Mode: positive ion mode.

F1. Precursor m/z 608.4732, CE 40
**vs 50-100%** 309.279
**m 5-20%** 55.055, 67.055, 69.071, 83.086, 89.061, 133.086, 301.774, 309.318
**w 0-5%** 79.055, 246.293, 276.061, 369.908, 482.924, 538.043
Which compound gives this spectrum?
Ion formula probably C32H66NO9+. The call may need more than this one scan. Elutes at 3.1 min.

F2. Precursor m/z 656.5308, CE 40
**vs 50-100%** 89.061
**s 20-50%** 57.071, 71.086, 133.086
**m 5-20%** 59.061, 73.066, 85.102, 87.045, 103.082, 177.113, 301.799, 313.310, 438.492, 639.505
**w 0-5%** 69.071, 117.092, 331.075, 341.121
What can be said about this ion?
[M+NH4]+ of C34H70O10; a weak lead is CCCCCCCCCCCCCCCCOCCOCCOCCOCCOCCOCCOCCOCCOCCO or something close to it. Likely class: Organooxygen compounds. Elutes at 3.3 min.
Assigned peaks: 57.071 C4H9+; 69.071 C5H9+; 71.086 C5H11+; 73.066 C4H9O+; 85.102 C6H13+; 87.045 C4H7O2+; 117.092 C6H13O2+
Chance of each structure for C34H70O10 [M+NH4]+: CCCCCCCCCCCCCCCCOCCOCCOCCOCCOCCOCCOCCOCCOCCO 0.70; other 0.30

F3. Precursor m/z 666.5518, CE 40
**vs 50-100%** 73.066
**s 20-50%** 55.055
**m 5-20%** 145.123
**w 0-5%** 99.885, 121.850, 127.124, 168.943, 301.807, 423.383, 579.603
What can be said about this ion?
Tentative formulas, best first: C36H76NO9+, score 0.72. Top candidate: [M+NH4]+ of C36H72O9. Under C36H76NO9+: assigned ions: 145.123 C8H17O2+, 73.066 C4H9O+, 55.055 C4H7+. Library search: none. Elutes at 2.8 min.

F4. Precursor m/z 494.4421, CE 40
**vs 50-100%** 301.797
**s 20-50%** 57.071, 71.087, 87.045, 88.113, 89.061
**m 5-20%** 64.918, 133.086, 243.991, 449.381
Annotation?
Low-mass fragments fit 89.061 C4H9O2+, 88.113 C5H14N+, 71.087 C5H11+. Possible markers: 89.061 (polyethylene glycol unit). No confident formula. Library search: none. Elutes at 3.2 min.

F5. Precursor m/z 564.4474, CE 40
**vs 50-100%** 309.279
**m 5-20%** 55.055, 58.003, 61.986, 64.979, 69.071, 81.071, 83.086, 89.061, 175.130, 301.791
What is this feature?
Ion formula C30H62NO8+; adduct and structure open. Elutes at 3.2 min.

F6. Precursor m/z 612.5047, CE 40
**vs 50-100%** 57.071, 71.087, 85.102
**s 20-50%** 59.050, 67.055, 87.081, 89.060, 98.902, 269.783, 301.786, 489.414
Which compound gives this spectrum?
[M+NH4]+ of C32H66O9; a weak lead is CCCCCCCCCCCCCCCCOCCOCCOCCOCCOCCOCCOCCOCCO or something close to it. Elutes at 2.7 min.
Assigned peaks: 57.071 C4H9+; 59.050 C3H7O+; 67.055 C5H7+; 71.087 C5H11+; 85.102 C6H13+; 87.081 C5H11O+
Chance of each structure for C32H66O9 [M+NH4]+: CCCCCCCCCCCCCCCCOCCOCCOCCOCCOCCOCCOCCOCCO 0.65; other 0.35

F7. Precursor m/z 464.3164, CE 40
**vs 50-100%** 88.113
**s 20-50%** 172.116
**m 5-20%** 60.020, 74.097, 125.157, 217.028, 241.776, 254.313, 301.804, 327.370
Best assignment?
Low-mass fragments fit 88.113 C5H14N+, 74.097 C4H12N+. No confident formula. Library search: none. Elutes at 2.9 min.

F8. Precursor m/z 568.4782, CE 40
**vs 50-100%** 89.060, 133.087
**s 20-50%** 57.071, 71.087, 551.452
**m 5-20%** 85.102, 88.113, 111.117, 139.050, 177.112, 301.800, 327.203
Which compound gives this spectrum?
[M+NH4]+ of C30H62O8; a weak lead is CCCCCCCCCCCCCCCCOCCOCCOCCOCCOCCOCCOCCO or something close to it. Likely class: Organooxygen compounds. Elutes at 3.3 min.
Assigned peaks: 57.071 C4H9+; 71.087 C5H11+; 85.102 C6H13+; 111.117 C8H15+; 327.203 C14H31O8+
Chance of each structure for C30H62O8 [M+NH4]+: CCCCCCCCCCCCCCCCOCCOCCOCCOCCOCCOCCOCCO 0.63; other 0.37

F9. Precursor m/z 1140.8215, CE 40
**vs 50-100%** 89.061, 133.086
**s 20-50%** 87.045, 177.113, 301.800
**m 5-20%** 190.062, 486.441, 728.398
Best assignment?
Ion C56H118NO21+, likely [M+NH4]+ of C56H114O21; structure open. Elutes at 3.2 min.
Assigned peaks: 87.045 C4H7O2+; 89.061 C4H9O2+; 133.086 C6H13O3+; 177.113 C8H17O4+; 728.398 C29H62NO19+
Chance of each structure for C56H114O21 [M+NH4]+: Polyethylene glycol cetyl ether, CCCCCCCCCCCCCCCCOCCOCCOCCOCCOCCOCCOCCOCCOCCOCCOCCOCCOCCOCCOCCOCCOCCOCCOCCOCCO 0.37; other 0.63

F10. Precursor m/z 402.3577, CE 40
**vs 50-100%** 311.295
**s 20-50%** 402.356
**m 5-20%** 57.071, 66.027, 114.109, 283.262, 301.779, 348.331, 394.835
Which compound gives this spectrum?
Ion formula probably C23H48NO4+. Elutes at 2.9 min.

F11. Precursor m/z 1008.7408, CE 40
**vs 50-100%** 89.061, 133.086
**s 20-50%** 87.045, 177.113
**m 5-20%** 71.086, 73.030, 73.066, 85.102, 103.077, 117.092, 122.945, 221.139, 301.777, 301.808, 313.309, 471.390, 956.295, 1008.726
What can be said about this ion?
[M+NH4]+ of C50H102O18; a weak lead is CCCCCCCCCCCCCCCCOCCOCCOCCOCCOCCOCCOCCOCCOCCOCCOCCOCCOCCOCCOCCOCCOCCO or something close to it. Elutes at 3.2 min.
Assigned peaks: 71.086 C5H11+; 73.030 C3H5O2+; 73.066 C4H9O+; 85.102 C6H13+; 87.045 C4H7O2+; 89.061 C4H9O2+; 117.092 C6H13O2+; 133.086 C6H13O3+; 177.113 C8H17O4+; 221.139 C10H21O5+
Chance of each structure for C50H102O18 [M+NH4]+: CCCCCCCCCCCCCCCCOCCOCCOCCOCCOCCOCCOCCOCCOCCOCCOCCOCCOCCOCCOCCOCCOCCO 0.53; other 0.47

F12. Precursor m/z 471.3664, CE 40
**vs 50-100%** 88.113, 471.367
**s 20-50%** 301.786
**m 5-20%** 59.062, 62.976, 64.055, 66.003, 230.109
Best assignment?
Ion formula C25H52NaO6+; adduct and structure open. Another ion of the same compound would help confirm this. Elutes at 3.2 min.

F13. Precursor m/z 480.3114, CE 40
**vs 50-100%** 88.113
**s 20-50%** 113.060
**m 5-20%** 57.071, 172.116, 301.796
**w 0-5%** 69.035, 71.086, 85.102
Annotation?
Tentative formulas, best first: C30H42NO4+, score 0.69. Under C30H42NO4+: peaks explained: 113.060 C6H9O2+, 88.113 C5H14N+, 57.071 C4H9+. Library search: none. Elutes at 3.1 min.

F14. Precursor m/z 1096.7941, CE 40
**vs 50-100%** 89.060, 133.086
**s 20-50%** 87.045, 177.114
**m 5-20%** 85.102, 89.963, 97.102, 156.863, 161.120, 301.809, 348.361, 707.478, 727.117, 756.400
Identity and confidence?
Low-mass fragments fit 97.102 C7H13+, 89.060 C4H9O2+, 87.045 C4H7O2+. Possible markers: 89.060 (polyethylene glycol unit). No confident formula. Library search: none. Elutes at 3.2 min.

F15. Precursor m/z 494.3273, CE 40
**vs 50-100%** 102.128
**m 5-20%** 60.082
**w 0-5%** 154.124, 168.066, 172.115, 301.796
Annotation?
Tentative formulas, best first: C31H44NO4+, score 0.50. Under C31H44NO4+: peaks explained: 102.128 C6H16N+, 60.082 C3H10N+. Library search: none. Elutes at 3.1 min.

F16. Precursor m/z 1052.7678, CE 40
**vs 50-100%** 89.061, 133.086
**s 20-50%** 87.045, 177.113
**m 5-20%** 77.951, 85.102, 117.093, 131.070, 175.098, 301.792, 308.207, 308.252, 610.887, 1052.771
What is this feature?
[M+NH4]+ of C52H106O19; a weak lead is CCCCCCCCCCCCCCCCOCCOCCOCCOCCOCCOCCOCCOCCOCCOCCOCCOCCOCCOCCOCCOCCOCCOCCO or something close to it. Likely class: Organooxygen compounds. Elutes at 3.2 min.
Assigned peaks: 85.102 C6H13+; 87.045 C4H7O2+; 89.061 C4H9O2+; 117.093 C6H13O2+; 133.086 C6H13O3+; 175.098 C8H15O4+; 177.113 C8H17O4+; 1052.771 precursor
Chance of each structure for C52H106O19 [M+NH4]+: CCCCCCCCCCCCCCCCOCCOCCOCCOCCOCCOCCOCCOCCOCCOCCOCCOCCOCCOCCOCCOCCOCCOCCO 0.66; other 0.34

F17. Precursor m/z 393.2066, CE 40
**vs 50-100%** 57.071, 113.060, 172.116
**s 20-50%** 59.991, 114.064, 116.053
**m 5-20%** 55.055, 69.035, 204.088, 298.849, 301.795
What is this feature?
Ion C18H37N2OS3+, likely [M+H]+ of C18H36N2OS3; structure open. Elutes at 3.0 min.
Assigned peaks: 55.055 C4H7+; 57.071 C4H9+; 59.991 CH2NS+; 69.035 C4H5O+; 116.053 C5H10NS+; 172.116 C9H18NS+
Chance of each structure for C18H36N2OS3 [M+H]+: CCCCN(CCCC)C(=O)SSC(=S)N(CCCC)CCCC (in silico) 0.16; CCCCN(CCCC)C(=S)S(=O)C(=S)N(CCCC)CCCC (in silico) 0.03; other 0.81

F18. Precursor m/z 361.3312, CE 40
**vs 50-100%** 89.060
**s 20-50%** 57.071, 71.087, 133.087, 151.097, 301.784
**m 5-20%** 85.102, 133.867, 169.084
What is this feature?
[M+H]+ of C21H44O4; a weak lead is 2-[2-(2-pentadecoxyethoxy)ethoxy]ethanol, CCCCCCCCCCCCCCCOCCOCCOCCO or something close to it. Likely class: Organooxygen compounds. Elutes at 3.2 min.
Assigned peaks: 57.071 C4H9+; 71.087 C5H11+; 85.102 C6H13+; 151.097 C6H15O4+
Chance of each structure for C21H44O4 [M+H]+: 2-[2-(2-pentadecoxyethoxy)ethoxy]ethanol, CCCCCCCCCCCCCCCOCCOCCOCCO 0.64; other 0.36

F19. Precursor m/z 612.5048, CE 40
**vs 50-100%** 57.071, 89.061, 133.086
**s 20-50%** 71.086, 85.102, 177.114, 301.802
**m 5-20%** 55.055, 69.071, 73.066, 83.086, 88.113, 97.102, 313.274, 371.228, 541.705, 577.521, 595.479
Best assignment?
[M+NH4]+ of C32H66O9; a weak lead is CCCCCCCCCCCCCCCCOCCOCCOCCOCCOCCOCCOCCOCCO or something close to it. Elutes at 3.3 min.
Assigned peaks: 55.055 C4H7+; 57.071 C4H9+; 69.071 C5H9+; 71.086 C5H11+; 73.066 C4H9O+; 83.086 C6H11+; 85.102 C6H13+; 97.102 C7H13+
Chance of each structure for C32H66O9 [M+NH4]+: CCCCCCCCCCCCCCCCOCCOCCOCCOCCOCCOCCOCCOCCO 0.43; other 0.57

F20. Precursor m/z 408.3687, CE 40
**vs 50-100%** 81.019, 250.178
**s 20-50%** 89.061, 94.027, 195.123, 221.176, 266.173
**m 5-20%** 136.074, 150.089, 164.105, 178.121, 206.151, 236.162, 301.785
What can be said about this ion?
Ion formula probably C22H50NO5+. The spectrum may be mixed. Elutes at 3.0 min.
Assigned peaks: 81.019 CH5O4+; 221.176 C11H25O4+

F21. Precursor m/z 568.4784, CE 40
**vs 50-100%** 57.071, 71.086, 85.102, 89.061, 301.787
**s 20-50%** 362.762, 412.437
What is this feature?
[M+NH4]+ of C30H62O8; a weak lead is CCCCCCCCCCCCCCCCOCCOCCOCCOCCOCCOCCOCCO or something close to it. Elutes at 2.8 min.
Assigned peaks: 57.071 C4H9+; 71.086 C5H11+; 85.102 C6H13+
Chance of each structure for C30H62O8 [M+NH4]+: CCCCCCCCCCCCCCCCOCCOCCOCCOCCOCCOCCOCCO 0.65; other 0.35

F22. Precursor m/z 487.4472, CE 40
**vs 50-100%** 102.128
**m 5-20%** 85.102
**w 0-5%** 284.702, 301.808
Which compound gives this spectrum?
Tentative formulas, best first: C28H59N2O4+, score 0.79. Under C28H59N2O4+: assigned ions: 102.128 C6H16N+, 85.102 C6H13+. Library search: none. Elutes at 2.9 min.

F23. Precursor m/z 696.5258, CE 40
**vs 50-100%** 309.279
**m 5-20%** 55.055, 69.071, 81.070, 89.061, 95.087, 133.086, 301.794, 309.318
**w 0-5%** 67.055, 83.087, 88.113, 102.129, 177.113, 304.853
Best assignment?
Ion formula C36H74NO11+; adduct and structure open. Elutes at 3.1 min.

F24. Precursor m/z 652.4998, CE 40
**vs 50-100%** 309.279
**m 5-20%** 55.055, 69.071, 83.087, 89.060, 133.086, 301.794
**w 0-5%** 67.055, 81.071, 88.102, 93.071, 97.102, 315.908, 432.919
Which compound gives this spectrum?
Ion formula C34H70NO10+; adduct and structure open. Elutes at 3.1 min.

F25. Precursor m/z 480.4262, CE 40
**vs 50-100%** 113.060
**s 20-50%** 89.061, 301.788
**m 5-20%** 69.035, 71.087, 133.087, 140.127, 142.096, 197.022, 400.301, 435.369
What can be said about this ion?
Ion formula probably C26H58NO6+. Elutes at 2.9 min.
Assigned peaks: 69.035 C4H5O+; 71.087 C5H11+; 113.060 C6H9O2+; 435.369 C24H51O6+
Chance of each structure for C26H54O6 [M+NH4]+: 2-[2-[2-[2-(2-hexadecoxyethoxy)ethoxy]ethoxy]ethoxy]ethanol, CCCCCCCCCCCCCCCCOCCOCCOCCOCCOCCO 0.11; other 0.89

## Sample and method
Acquired on: Thermo Q Exactive HF hybrid Orbitrap
This injection: run type: blank
Dataset: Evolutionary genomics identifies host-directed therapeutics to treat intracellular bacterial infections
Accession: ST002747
